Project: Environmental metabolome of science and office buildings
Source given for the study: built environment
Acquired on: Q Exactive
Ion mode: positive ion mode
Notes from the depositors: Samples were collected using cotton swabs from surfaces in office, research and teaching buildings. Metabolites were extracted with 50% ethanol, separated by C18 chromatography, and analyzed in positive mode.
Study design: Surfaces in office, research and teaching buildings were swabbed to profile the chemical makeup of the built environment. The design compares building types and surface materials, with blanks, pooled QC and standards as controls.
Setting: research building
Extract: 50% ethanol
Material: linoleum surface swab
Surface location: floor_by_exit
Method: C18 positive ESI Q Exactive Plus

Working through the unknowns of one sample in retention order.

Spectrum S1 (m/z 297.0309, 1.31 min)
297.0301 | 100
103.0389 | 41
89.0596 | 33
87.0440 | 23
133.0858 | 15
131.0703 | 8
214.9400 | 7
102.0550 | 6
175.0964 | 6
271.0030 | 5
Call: Low-mass fragments fit 103.0389 C4H7O3+, 89.0596 C4H9O2+, 87.0440 C4H7O2+. Commonly read as 89.0596 (polyethylene glycol unit), though other structures fit.

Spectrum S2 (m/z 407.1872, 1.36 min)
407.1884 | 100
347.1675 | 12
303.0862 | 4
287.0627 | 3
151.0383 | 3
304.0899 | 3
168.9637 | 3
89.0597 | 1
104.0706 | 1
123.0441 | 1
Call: Low-mass fragments fit 123.0441 C7H7O2+, 104.0706 C4H10NO2+, 89.0597 C4H9O2+.

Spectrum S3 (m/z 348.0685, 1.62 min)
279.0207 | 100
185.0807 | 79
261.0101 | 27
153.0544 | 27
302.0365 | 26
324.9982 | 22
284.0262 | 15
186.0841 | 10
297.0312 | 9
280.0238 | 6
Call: Low-mass fragments fit 153.0544 C8H9O3+.
